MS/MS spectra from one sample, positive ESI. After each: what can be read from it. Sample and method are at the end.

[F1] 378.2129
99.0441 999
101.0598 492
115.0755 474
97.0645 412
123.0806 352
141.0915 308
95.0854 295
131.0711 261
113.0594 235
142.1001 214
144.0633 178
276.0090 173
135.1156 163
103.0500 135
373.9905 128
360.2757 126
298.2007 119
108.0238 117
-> Tentative composition C17H32NO8+. This spectrum alone may not be enough to confirm it. Eluted at 670 s.
Annotated peaks: m/z 95.0854 C7H11+; m/z 97.0645 C6H9O+; m/z 99.0441 C5H7O2+; m/z 101.0598 C5H9O2+; m/z 113.0594 C6H9O2+; m/z 115.0755 C6H11O2+; m/z 123.0806 C8H11O+; m/z 131.0711 C6H11O3+; m/z 141.0915 C8H13O2+; m/z 298.2007 C16H28NO4+

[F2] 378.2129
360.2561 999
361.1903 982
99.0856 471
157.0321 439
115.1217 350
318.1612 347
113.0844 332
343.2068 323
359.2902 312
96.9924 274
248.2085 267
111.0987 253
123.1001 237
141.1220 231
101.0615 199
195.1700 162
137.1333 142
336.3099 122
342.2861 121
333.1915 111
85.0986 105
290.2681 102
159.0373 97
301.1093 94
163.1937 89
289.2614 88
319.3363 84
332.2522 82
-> Neutral losses: CH3NO to 333.1915. Small ions: 137.1333 C10H17+. No confident formula. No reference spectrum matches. Eluted at 671 s.

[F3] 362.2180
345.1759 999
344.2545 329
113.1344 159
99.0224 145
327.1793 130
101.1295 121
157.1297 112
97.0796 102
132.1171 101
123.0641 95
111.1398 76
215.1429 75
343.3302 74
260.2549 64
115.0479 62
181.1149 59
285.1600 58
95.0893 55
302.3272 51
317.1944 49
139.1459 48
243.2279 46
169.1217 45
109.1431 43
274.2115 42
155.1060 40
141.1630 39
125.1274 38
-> Composition C17H32NO7+; not identified further. This scan alone may not settle the call. Eluted at 672 s.

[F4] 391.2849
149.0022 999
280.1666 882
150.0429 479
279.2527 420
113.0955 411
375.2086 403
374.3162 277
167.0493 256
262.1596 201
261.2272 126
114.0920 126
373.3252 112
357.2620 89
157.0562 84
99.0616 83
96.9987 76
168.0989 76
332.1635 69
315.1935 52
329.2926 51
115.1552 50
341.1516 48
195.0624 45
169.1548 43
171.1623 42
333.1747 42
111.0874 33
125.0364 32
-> Tentative composition C24H39O4+. Some main peaks are unassigned, so the spectrum may be mixed. Eluted at 672 s.

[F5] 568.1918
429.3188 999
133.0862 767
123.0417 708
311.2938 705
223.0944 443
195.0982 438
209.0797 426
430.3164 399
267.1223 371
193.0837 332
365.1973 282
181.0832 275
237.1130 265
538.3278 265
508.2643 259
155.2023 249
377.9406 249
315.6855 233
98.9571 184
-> Reads as siloxane background ion. This scan alone may not settle the call. Eluted at 673 s.

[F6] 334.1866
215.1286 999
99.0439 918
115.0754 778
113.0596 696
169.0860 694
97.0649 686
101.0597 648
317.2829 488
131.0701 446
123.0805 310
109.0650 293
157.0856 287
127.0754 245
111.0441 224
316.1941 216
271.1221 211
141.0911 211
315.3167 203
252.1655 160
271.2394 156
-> Tentative formulas, best first: C15H28NO7+ (77% of fragment height). If C15H28NO7+: fragments: 215.1286 C11H19O4+, 169.0860 C9H13O3+, 157.0856 C8H13O3+, 141.0911 C8H13O2+, 131.0701 C6H11O3+, 127.0754 C7H11O2+, 123.0805 C8H11O+, 115.0754 C6H11O2+, 113.0596 C6H9O2+, 111.0441 C6H7O2+, 109.0650 C7H9O+, 101.0597 C5H9O2+, 99.0439 C5H7O2+, 97.0649 C6H9O+. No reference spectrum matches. Eluted at 679 s.

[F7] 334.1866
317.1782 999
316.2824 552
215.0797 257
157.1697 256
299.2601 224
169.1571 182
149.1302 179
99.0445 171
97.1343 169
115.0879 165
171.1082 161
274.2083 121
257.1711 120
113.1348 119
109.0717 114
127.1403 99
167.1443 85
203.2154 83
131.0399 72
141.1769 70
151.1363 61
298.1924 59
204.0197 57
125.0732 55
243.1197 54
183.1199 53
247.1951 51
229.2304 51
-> Small ions: 157.1697 C9H21N2+, 99.0445 C5H7O2+. No confident formula. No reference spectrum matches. Eluted at 679 s.

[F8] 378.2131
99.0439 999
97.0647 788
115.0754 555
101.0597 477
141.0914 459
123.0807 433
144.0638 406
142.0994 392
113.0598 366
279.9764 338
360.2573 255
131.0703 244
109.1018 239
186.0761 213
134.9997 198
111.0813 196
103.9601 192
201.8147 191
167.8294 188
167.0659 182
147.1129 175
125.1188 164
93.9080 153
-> Tentative composition C17H32NO8+. This spectrum alone may not be enough to confirm it. Eluted at 679 s.
Annotated peaks: m/z 97.0647 C6H9O+; m/z 99.0439 C5H7O2+; m/z 101.0597 C5H9O2+; m/z 109.1018 C8H13+; m/z 111.0813 C7H11O+; m/z 113.0598 C6H9O2+; m/z 115.0754 C6H11O2+; m/z 123.0807 C8H11O+; m/z 131.0703 C6H11O3+; m/z 141.0914 C8H13O2+; m/z 186.0761 C8H12NO4+

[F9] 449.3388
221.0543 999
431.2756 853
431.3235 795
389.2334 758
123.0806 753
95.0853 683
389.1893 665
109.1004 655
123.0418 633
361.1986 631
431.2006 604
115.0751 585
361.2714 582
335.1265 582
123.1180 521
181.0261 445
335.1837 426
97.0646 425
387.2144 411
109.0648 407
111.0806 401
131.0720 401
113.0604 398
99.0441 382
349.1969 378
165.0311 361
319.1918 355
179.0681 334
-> Tentative composition C26H45N2O4+. This scan alone may not settle the call. Eluted at 681 s.

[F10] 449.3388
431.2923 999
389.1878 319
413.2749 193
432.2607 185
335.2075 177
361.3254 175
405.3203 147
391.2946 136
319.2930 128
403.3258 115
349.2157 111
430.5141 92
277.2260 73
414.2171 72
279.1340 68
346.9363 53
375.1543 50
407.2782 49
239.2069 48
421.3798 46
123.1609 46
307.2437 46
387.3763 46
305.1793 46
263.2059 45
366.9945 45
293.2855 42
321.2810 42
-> Tentative composition C26H45N2O4+. This scan alone may not settle the call. Some main peaks are unassigned, so the spectrum may be mixed. Eluted at 682 s.

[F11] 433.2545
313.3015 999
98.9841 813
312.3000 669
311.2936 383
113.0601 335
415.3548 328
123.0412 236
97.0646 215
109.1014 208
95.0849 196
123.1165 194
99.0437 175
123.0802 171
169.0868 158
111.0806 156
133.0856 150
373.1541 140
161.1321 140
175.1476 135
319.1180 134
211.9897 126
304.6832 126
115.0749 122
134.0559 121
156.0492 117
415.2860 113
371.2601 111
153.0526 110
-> Small ions: 169.0868 C9H13O3+, 161.1321 C12H17+, 123.1165 C9H15+, 113.0601 C6H9O2+, 111.0806 C7H11O+, 109.1014 C8H13+, 97.0646 C6H9O+. No confident formula. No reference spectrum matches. Eluted at 682 s.

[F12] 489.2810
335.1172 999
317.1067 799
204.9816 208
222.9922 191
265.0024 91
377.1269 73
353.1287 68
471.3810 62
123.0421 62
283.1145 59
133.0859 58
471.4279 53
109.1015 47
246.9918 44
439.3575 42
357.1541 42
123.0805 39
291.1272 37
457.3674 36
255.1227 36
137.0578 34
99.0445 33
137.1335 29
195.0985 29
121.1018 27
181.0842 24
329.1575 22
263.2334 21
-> Tentative composition C26H42NaO7+. This scan alone may not settle the call. Some main peaks are unassigned, so the spectrum may be mixed. Eluted at 684 s.

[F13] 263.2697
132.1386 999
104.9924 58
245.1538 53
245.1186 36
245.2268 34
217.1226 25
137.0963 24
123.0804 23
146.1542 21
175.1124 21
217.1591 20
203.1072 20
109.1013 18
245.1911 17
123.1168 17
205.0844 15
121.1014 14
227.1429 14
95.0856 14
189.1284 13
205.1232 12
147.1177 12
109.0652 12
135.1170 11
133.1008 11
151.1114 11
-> Tentative composition C14H35N2O2+. Eluted at 687 s.
Annotated peaks: m/z 132.1386 C7H18NO+

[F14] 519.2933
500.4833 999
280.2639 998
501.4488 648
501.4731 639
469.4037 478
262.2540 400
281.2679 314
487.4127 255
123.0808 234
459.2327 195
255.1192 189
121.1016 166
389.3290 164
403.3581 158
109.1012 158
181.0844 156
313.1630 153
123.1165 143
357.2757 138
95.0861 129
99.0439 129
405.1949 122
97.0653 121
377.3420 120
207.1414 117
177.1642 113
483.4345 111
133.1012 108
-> Tentative composition C27H44NaO8+. Eluted at 687 s.

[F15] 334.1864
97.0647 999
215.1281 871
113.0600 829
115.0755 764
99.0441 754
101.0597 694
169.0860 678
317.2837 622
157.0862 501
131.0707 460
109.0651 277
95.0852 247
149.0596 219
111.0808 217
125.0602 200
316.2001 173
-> Tentative composition C15H28NO7+. This spectrum alone may not be enough to confirm it. Eluted at 690 s.
Annotated peaks: m/z 95.0852 C7H11+; m/z 97.0647 C6H9O+; m/z 99.0441 C5H7O2+; m/z 101.0597 C5H9O2+; m/z 109.0651 C7H9O+; m/z 111.0808 C7H11O+; m/z 113.0600 C6H9O2+; m/z 115.0755 C6H11O2+; m/z 125.0602 C7H9O2+; m/z 131.0707 C6H11O3+; m/z 149.0596 C9H9O2+; m/z 157.0862 C8H13O3+; m/z 169.0860 C9H13O3+; m/z 215.1281 C11H19O4+

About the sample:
Acquired on: LTQ Velos ETD
Method: LC-MS/MS lipidomics positive mode
Run type: pooled QC
Dataset: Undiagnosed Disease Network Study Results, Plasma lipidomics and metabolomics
